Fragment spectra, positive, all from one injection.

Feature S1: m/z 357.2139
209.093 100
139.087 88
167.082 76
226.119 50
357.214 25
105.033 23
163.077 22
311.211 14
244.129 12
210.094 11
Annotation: Mass differences fit CH2O2 to 311.211. Main product ions: 226.119 C10H16N3O3+, 209.093 C10H13N2O3+, 167.082 C8H11N2O2+, 139.087 C7H11N2O+. Ion formula probably C16H29N4O5+. Confidence 0.54. It comes off at 53 s.

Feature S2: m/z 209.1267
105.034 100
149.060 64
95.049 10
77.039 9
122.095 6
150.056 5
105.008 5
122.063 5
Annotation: Formula candidates: C11H17N2O2+ (94% of fragment height). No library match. It comes off at 50 s.

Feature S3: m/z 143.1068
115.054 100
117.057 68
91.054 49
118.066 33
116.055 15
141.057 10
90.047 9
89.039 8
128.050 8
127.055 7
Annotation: Ion formula probably C8H15O2+. Much of the strong signal is not assigned to this ion. It comes off at 59 s.

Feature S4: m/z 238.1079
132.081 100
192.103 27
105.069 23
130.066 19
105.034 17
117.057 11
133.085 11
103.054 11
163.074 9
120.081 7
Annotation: Mass differences fit CH2O2 to 192.103. [M+H]+ of C12H15NO4; a weak lead is 2-[(2-methoxyacetyl)amino]-3-phenylpropanoic acid, COCC(=O)NC(Cc1ccccc1)C(=O)O or something close to it. Class: Carboxylic acids and derivatives. Confidence 0.51. It comes off at 61 s.
Ranked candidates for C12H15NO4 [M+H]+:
- 2-[(2-methoxyacetyl)amino]-3-phenylpropanoic acid, COCC(=O)NC(Cc1ccccc1)C(=O)O, p=34%
- N-lactoyl-phenylalanine, CC(O)C(=O)NC(Cc1ccccc1)C(=O)O, p=5%
- something else, p=61%

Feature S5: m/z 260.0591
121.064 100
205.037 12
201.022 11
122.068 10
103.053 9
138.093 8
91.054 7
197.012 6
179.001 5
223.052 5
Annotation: Low-mass fragments fit 138.093 C8H12NO+, 91.054 C7H7+. No formula scored well. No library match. It comes off at 61 s.

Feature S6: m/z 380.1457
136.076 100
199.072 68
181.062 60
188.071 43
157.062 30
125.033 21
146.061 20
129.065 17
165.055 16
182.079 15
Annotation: Formula candidates: C17H22N3O7+ (93% of fragment height). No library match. It comes off at 53 s.

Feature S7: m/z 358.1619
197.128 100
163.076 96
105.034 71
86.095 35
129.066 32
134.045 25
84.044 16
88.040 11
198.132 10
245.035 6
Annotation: Main product ions: 197.128 C10H17N2O2+, 163.076 C10H11O2+. Ion C15H24N3O7+, likely [M+H]+ of C15H23N3O7; structure open. Confidence 0.85. It comes off at 92 s.

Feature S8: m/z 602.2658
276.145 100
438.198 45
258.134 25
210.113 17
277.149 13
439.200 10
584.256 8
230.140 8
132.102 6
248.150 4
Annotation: Ion C24H44NO16+, likely [M+H]+ of C24H43NO16; structure open. Confidence 0.78. It comes off at 24 s.

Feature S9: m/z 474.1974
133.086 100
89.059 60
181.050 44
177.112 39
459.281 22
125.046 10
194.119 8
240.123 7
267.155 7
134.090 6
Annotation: Ion formula probably C21H32NO11+. The call may need more than this one scan. Confidence 0.57. It comes off at 185 s.

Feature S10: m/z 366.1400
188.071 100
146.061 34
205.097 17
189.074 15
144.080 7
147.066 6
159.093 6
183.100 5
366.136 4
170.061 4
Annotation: No formula scored well. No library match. It comes off at 62 s.

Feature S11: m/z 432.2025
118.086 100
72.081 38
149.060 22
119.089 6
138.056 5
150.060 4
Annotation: Low-mass fragments fit 118.086 C5H12NO2+, 72.081 C4H10N+. No formula scored well. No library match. It comes off at 20 s.

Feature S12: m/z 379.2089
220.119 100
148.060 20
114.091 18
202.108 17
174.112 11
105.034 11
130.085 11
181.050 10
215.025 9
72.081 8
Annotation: Low-mass fragments fit 72.081 C4H10N+. No formula scored well. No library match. It comes off at 113 s.

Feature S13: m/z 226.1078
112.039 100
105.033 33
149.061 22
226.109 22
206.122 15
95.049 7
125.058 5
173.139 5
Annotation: Ion formula probably C11H16NO4+. Confidence 0.54. It comes off at 144 s.

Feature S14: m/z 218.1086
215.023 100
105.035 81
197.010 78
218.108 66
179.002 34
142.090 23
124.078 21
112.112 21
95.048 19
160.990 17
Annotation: No formula scored well. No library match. It comes off at 38 s.

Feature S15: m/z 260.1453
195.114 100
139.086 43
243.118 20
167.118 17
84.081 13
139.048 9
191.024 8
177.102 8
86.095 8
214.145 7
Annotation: Mass differences fit NH3 to 243.118. Ion C11H22N3O2S+, likely [M+H]+ of C11H21N3O2S; structure open. Confidence 0.82. It comes off at 27 s.

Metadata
Species: Homo sapiens
MS platform: maXis
Preparation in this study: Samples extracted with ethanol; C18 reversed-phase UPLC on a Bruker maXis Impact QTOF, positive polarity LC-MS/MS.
Material: feces
Clinical group: healthy late preterm infant
Method: C18 RP-UPLC maXis Impact positive mode
